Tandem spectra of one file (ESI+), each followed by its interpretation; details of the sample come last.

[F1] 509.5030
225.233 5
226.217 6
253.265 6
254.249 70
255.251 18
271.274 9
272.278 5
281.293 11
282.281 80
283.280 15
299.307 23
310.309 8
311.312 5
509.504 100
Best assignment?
Best ion formula, uncertain: C32H65N2O2+. A better scan would help confirm this. Retention time: 9.7 min.

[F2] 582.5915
81.035 9
177.113 8
195.098 8
209.237 7
216.140 9
281.295 15 C18H37N2+
282.279 90 C18H36NO+
283.281 11
299.306 26 C18H39N2O+
300.325 9 C19H42NO+
442.137 7
537.533 100 C34H69N2O2+
538.544 34
580.447 13
What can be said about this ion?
Tentatively N-[2-(hexadecanoylamino)ethyl]octadecanamide, CCCCCCCCCCCCCCCCCC(=O)NCCNC(=O)CCCCCCCCCCCCCCC or a related isomer (C36H72N2O2, [M+NH4]+). A better scan would help confirm this. Confidence 0.50. Retention time: 10.4 min.
Ranked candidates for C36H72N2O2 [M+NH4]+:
N-[2-(hexadecanoylamino)ethyl]octadecanamide, CCCCCCCCCCCCCCCCCC(=O)NCCNC(=O)CCCCCCCCCCCCCCC (0.50)
not listed (0.50)

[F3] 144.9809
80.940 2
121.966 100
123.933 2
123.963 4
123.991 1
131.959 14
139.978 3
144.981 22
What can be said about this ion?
Likely inorganic or metal-containing ion. Confidence 0.80. Retention time: 10.0 min.

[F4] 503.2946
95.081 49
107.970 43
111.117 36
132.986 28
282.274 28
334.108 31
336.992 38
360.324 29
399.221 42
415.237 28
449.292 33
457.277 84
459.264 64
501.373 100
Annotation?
Fragments with one fitting formula: 111.117 C8H15+. Formula: undetermined. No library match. Retention time: 10.0 min.

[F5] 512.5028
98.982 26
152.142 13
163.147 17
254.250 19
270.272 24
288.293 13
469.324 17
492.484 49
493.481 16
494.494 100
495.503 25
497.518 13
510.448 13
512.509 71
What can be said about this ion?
Fragments with one fitting formula: 163.147 C12H19+, 152.142 C10H18N+. Formula: undetermined. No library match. Retention time: 9.3 min.

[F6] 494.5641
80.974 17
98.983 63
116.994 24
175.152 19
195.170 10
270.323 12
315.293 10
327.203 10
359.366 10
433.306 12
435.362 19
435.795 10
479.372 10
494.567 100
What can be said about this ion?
Best ion formula, uncertain: C34H72N+. A better scan would help confirm this. Much of the strong signal is not assigned to this ion. Retention time: 9.4 min.

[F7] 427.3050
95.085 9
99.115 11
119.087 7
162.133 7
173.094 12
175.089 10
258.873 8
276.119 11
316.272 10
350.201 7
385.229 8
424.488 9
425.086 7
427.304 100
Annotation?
Best ion formula, uncertain: C22H44NaO6+. A better scan would help confirm this. Retention time: 9.3 min.

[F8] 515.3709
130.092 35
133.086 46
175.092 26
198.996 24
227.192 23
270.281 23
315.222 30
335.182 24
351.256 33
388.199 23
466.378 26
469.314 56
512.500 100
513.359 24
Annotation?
Fragments with one fitting formula: 133.086 C6H13O3+. Possible markers: 133.086 (polyethylene glycol unit). Formula: undetermined. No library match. Retention time: 10.4 min.

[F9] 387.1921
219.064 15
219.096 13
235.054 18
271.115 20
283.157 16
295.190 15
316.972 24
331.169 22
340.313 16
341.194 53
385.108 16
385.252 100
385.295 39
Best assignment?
Best ion formula, uncertain: C21H27N2O5+. A better scan would help confirm this. Retention time: 10.4 min.

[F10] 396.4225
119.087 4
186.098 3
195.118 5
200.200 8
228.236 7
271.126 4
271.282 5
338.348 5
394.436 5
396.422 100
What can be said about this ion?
Best ion formula, uncertain: C26H54NO+. A better scan would help confirm this. Retention time: 9.3 min.

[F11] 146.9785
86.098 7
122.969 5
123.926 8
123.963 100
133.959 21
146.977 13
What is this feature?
Likely inorganic or metal-containing ion. Confidence 0.80. Retention time: 9.9 min.

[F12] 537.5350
95.050 1
272.995 1
279.763 1
281.295 21 C18H37N2+
282.279 100 C18H36NO+
283.283 21
284.285 3
299.306 10 C18H39N2O+
300.307 2
310.313 1
534.491 1
535.329 2
537.534 47 C34H69N2O2+ precursor
Annotation?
Tentatively N-[2-(hexadecanoylamino)ethyl]hexadecanamide, CCCCCCCCCCCCCCCC(=O)NCCNC(=O)CCCCCCCCCCCCCCC or a related isomer (C34H68N2O2, [M+H]+). Confidence 0.68. Retention time: 10.4 min.
Ranked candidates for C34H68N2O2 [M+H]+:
N-[2-(hexadecanoylamino)ethyl]hexadecanamide, CCCCCCCCCCCCCCCC(=O)NCCNC(=O)CCCCCCCCCCCCCCC (0.68)
not listed (0.32)

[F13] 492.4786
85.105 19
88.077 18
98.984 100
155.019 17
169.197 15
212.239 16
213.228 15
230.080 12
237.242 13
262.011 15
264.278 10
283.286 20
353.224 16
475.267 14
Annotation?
The ion is C32H62NO2+. A better scan would help confirm this. Much of the strong signal is not assigned to this ion. Retention time: 9.3 min.

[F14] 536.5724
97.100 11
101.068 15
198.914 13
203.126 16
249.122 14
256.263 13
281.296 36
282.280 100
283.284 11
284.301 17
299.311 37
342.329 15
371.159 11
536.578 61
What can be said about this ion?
Best ion formula, uncertain: C36H74NO+. A better scan would help confirm this. Retention time: 9.3 min.

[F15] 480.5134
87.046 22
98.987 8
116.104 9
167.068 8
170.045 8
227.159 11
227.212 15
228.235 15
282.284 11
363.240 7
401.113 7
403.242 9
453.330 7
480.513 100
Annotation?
Best ion formula, uncertain: C32H66NO+. A better scan would help confirm this. Retention time: 9.4 min.

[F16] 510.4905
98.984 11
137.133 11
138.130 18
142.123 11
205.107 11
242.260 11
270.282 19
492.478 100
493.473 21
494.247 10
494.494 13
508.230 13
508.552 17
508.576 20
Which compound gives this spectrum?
The ion is C32H64NO3+. A better scan would help confirm this. Retention time: 9.3 min.

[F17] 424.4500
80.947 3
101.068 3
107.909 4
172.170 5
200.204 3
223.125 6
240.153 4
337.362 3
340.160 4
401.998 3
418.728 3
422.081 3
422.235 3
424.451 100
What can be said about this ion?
Best ion formula, uncertain: C28H58NO+. A better scan would help confirm this. Retention time: 9.9 min.

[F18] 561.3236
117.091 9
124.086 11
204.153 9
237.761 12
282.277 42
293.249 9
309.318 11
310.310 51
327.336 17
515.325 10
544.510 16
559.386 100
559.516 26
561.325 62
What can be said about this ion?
Fragments with one fitting formula: 117.091 C6H13O2+. Formula: undetermined. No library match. Retention time: 9.4 min.

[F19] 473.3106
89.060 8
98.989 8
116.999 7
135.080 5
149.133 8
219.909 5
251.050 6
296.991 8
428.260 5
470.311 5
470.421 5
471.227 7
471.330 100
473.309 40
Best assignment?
Fragments with one fitting formula: 149.133 C11H17+, 89.060 C4H9O2+. Formula: undetermined. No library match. Retention time: 10.3 min.

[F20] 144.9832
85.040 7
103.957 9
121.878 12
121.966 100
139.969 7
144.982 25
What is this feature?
Best ion formula, uncertain: C5H2N2NaS+. Much of the strong signal is not assigned to this ion. Retention time: 9.6 min.

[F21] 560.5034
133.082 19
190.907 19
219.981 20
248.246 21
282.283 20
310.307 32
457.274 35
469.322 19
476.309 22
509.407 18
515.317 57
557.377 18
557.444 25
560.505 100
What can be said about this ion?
The ion is C36H66NO3+. A better scan would help confirm this. Retention time: 9.9 min.

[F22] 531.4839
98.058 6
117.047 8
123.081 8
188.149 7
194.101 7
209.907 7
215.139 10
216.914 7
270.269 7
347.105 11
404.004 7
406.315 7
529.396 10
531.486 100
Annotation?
The ion is C32H64N2NaO2+. This ion alone may not settle the call. Retention time: 9.6 min.

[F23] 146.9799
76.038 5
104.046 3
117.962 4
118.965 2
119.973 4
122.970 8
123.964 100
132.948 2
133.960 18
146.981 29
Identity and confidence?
Likely inorganic or metal-containing ion. Confidence 0.80. Retention time: 10.5 min.

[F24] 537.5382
87.044 11 C4H7O2+
161.007 9
280.245 9
281.294 28 C18H37N2+
282.280 100 C18H36NO+
283.283 39
284.299 8
299.308 11
310.277 9
310.311 10 C20H40NO+
311.299 8
329.208 9
535.539 9
537.537 27 C34H69N2O2+ precursor
Annotation?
Tentatively N-[2-(hexadecanoylamino)ethyl]hexadecanamide, CCCCCCCCCCCCCCCC(=O)NCCNC(=O)CCCCCCCCCCCCCCC or a related isomer (C34H68N2O2, [M+H]+). A better scan would help confirm this. Confidence 0.65. Retention time: 9.2 min.
Ranked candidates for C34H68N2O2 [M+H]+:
N-[2-(hexadecanoylamino)ethyl]hexadecanamide, CCCCCCCCCCCCCCCC(=O)NCCNC(=O)CCCCCCCCCCCCCCC (0.65)
not listed (0.35)

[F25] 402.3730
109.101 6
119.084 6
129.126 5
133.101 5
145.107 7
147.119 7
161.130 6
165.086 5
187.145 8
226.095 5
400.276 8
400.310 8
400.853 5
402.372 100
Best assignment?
Best ion formula, uncertain: C27H48NO+. Retention time: 9.4 min.

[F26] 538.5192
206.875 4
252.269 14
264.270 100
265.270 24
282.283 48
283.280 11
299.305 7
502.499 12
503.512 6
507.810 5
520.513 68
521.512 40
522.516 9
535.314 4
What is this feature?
The ion is C34H68NO3+. A better scan would help confirm this. Retention time: 9.8 min.

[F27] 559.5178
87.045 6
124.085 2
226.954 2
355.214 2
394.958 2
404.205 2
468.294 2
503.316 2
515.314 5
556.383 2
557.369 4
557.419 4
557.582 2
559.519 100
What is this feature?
Best ion formula, uncertain: C34H68N2NaO2+. This ion alone may not settle the call. Retention time: 10.4 min.

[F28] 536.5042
198.909 32
223.063 8
250.260 9
262.254 17
263.261 8
282.280 100 C18H36NO+
283.280 15
284.292 15 C18H38NO+
299.303 15
500.480 8 C34H62NO+
518.493 21 C34H64NO2+
519.488 10
533.353 8
533.394 10
Annotation?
Best ion formula, uncertain: C34H66NO3+. Confidence 0.88. Retention time: 9.3 min.

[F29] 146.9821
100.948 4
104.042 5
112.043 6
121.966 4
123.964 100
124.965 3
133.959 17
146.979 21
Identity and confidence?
Likely inorganic or metal-containing ion. Confidence 0.80. Retention time: 10.3 min.

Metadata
Organism: Homo sapiens
Mass spectrometer: maXis
Study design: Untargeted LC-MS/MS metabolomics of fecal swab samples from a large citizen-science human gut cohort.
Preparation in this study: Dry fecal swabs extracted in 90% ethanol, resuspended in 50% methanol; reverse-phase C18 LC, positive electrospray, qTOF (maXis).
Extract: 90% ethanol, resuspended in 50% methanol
Clinical group: unhealthy (not otherwise specified)
Material: feces
Data set: AmericanGut3K dataset
Tags: Fecal
Accession: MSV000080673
